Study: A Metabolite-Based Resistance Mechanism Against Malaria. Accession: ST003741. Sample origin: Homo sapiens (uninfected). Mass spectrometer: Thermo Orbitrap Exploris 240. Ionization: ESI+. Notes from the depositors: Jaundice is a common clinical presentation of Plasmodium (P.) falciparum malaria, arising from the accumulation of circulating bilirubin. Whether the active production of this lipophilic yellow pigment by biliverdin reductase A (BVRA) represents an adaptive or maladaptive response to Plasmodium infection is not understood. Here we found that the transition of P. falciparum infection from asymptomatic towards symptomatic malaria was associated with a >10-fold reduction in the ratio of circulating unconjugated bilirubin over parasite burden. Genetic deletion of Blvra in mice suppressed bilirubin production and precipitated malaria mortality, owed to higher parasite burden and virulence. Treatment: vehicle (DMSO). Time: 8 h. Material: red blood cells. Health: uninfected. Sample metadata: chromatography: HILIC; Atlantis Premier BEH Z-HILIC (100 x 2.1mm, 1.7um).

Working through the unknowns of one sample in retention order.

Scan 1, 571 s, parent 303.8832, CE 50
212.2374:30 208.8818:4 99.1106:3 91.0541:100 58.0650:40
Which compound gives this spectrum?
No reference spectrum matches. No confident formula. Small ions: 91.0541 C7H7+, 58.0650 C3H8N+. The spectrum may be mixed.

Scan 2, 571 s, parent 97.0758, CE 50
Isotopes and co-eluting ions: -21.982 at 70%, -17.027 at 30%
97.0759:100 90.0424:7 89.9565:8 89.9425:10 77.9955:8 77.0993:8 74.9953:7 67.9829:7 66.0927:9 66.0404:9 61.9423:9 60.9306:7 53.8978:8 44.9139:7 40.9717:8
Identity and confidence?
Ion formula C5H9N2+; adduct and structure open. A better scan would help confirm this.

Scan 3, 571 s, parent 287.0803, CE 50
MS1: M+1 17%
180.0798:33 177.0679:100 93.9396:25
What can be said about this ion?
Tentatively CCC1(COP(C)(=O)OC)COP(C)(=O)OC1 (C9H20O6P2, [M+H]+). A better scan would help confirm this.
Annotated peaks: 177.0679 C7H14O3P+
Chance of each structure for C9H20O6P2 [M+H]+: CCC1(COP(C)(=O)OC)COP(C)(=O)OC1 0.66; other 0.34

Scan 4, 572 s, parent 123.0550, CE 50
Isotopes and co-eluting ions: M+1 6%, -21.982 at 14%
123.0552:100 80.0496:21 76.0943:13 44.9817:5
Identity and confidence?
C6H7N2O+; most likely C6H6N2O as [M+H]+. No structure assigned.
Annotated peaks: 123.0552 precursor; 80.0496 C5H6N+
Chance of each structure for C6H6N2O [M+H]+: Nicotinamide, NC(=O)c1cccnc1 0.43; Isonicotinamide, NC(=O)c1ccncc1 0.08; 4H-pyrrolo[1,2-e][1,2,5]oxadiazine, C1=NOc2cccn2C1 0.06; other 0.43

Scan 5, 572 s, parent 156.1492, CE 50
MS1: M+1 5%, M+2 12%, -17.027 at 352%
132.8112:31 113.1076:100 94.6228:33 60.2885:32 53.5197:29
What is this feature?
Ion formula C8H18N3+; adduct and structure open. A better scan would help confirm this. Much of the strong signal is not assigned to this ion.

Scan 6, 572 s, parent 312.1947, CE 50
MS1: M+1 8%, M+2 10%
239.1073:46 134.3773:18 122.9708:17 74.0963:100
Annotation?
Ion formula probably C20H26NO2+. A better scan would help confirm this.
Annotated peaks: 239.1073 C16H15O2+; 74.0963 C4H12N+
Chance of each structure for C20H25NO2 [M+H]+: 4-(diethylamino)-2,2-diphenylbutanoic acid, CCN(CC)CCC(C(=O)O)(c1ccccc1)c1ccccc1 0.12; other 0.88

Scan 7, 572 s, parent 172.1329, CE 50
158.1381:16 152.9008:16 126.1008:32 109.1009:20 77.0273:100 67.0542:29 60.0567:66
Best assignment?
Ion formula C9H18NO2+; adduct and structure open. The spectrum may be mixed.

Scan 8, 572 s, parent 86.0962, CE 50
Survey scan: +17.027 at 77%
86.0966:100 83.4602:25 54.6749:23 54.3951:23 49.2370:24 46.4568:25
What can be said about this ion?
Ion formula C5H12N+; adduct and structure open. A better scan would help confirm this.

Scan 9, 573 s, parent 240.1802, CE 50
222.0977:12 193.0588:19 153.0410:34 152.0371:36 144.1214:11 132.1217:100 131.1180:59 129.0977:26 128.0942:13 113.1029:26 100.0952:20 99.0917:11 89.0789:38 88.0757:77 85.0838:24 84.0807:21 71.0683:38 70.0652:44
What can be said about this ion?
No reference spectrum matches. No confident formula. Small ions: 131.1180 C6H15N2O+, 99.0917 C5H11N2+. The spectrum may be mixed.

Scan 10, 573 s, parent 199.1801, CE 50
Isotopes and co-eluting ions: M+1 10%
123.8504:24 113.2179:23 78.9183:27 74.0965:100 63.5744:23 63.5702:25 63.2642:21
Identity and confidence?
C11H23N2O+; most likely C11H22N2O as [M+H]+. No structure assigned. Much of the strong signal is not assigned to this ion.

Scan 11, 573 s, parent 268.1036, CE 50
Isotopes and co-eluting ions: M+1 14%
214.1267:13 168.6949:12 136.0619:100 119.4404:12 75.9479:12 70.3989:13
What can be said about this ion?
Ion formula C10H14N5O4+; adduct and structure open.
Annotated peaks: 136.0619 C5H6N5+
Chance of each structure for C10H13N5O4 [M+H]+: 2-(hydroxymethyl)-5-(2-imino-1H-purin-9-yl)oxolane-3,4-diol, N=c1nc2c(c[nH]1)ncn2C1OC(CO)C(O)C1O 0.16; Adenosine, Nc1ncnc2c1ncn2C1OC(CO)C(O)C1O 0.05; 2-(6-aminopurin-9-yl)oxane-3,4,5-triol, Nc1ncnc2c1ncn2C1OCC(O)C(O)C1O 0.05; other 0.74

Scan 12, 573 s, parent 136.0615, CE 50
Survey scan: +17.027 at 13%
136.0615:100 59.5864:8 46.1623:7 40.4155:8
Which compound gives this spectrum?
Ion formula C5H6N5+; adduct and structure open. A better scan would help confirm this.

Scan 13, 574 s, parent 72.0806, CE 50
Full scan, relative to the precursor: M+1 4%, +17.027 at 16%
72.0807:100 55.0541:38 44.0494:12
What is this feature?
C4H10N+; most likely C4H9N as [M+H]+. No structure assigned.
Annotated peaks: 72.0807 precursor; 55.0541 C4H7+; 44.0494 C2H6N+
Chance of each structure: Pyrrolidine, C1CCNC1 as [M+H]+ 0.22; 1-aminobutan-2-ol, CCC(O)CN as [M+H-H2O]+ 0.03; other 0.75

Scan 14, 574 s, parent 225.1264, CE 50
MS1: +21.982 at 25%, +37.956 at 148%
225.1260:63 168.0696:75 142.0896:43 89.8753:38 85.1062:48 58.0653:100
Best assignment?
Ion formula C8H21N2O3S+; adduct and structure open. Likely class: Organic sulfonic acids and derivatives. A better scan would help confirm this.
Annotated peaks: 225.1260 precursor; 168.0696 C5H14NO3S+; 58.0653 C3H8N+
Chance of each structure for C8H21N2O3S [M]+: 3-aminopropyl-dimethyl-(3-sulfopropyl)azanium, C[N+](C)(CCCN)CCCS(=O)(=O)O 0.30; other 0.70

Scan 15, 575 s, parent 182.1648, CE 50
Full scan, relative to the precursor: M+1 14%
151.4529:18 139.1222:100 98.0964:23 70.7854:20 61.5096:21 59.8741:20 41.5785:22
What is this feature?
Ion formula C10H20N3+; adduct and structure open.
Annotated peaks: 139.1222 C8H15N2+; 98.0964 C6H12N+

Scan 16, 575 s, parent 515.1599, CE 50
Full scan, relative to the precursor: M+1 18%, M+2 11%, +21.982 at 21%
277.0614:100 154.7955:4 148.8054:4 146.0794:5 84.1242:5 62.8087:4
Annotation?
Ion formula C16H36KN4O8S2+; adduct and structure open. Another ion of the same compound would help confirm this.

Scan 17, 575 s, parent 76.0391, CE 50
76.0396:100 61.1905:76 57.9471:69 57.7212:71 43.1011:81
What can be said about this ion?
Ion formula probably C2H6NO2+. A better scan would help confirm this. Much of the strong signal is not assigned to this ion.

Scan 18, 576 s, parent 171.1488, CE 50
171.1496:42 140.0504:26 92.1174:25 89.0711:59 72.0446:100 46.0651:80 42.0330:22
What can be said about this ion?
[M+H]+ of C9H18N2O, probably 3-Cyclohexyl-1,1-dimethylurea, CN(C)C(=O)NC1CCCCC1.
Annotated peaks: 171.1496 precursor; 89.0711 C3H9N2O+; 72.0446 C3H6NO+; 46.0651 C2H8N+; 42.0330 C2H4N+
Chance of each structure for C9H18N2O [M+H]+: 3-Cyclohexyl-1,1-dimethylurea, CN(C)C(=O)NC1CCCCC1 0.87; other 0.13

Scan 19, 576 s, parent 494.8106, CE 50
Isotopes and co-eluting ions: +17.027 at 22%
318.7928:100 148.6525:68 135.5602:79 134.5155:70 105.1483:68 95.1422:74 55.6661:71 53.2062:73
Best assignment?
Reads as inorganic or metal-containing ion. A better scan would help confirm this.

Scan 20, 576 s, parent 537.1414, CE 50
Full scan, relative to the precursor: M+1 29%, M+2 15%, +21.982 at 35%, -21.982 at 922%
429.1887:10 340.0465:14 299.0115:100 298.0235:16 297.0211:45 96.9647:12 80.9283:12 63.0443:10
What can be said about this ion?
Ion formula probably C16H35KN4NaO8S2+. Another ion of the same compound would help confirm this.
Annotated peaks: 340.0465 C9H19KNO8S+; 63.0443 C2H7O2+

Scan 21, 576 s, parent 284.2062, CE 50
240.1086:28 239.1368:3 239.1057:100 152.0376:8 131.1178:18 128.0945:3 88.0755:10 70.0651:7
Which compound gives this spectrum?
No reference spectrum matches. No confident formula. Small ions: 131.1178 C6H15N2O+, 70.0651 C4H8N+. The spectrum may be mixed.

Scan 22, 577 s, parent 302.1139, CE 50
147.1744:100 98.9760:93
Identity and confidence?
Ion formula C10H21N3NaO4S+; adduct and structure open. Another ion of the same compound would help confirm this. Much of the strong signal is not assigned to this ion.

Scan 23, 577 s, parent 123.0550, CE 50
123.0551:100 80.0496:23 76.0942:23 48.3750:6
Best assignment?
Ion formula C6H7N2O+; adduct and structure open. A better scan would help confirm this.

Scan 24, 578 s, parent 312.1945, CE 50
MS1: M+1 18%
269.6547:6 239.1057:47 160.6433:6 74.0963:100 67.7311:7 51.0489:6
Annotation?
Ion formula probably C20H26NO2+. A better scan would help confirm this.
Annotated peaks: 239.1057 C16H15O2+; 74.0963 C4H12N+
Chance of each structure for C20H25NO2 [M+H]+: 4-(diethylamino)-2,2-diphenylbutanoic acid, CCN(CC)CCC(C(=O)O)(c1ccccc1)c1ccccc1 0.12; other 0.88

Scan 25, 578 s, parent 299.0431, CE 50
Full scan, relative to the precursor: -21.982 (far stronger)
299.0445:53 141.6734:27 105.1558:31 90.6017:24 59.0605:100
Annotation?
Ion formula C8H17KN2NaO4S+; adduct and structure open. Another ion of the same compound would help confirm this.
Annotated peaks: 299.0445 precursor; 59.0605 C2H7N2+
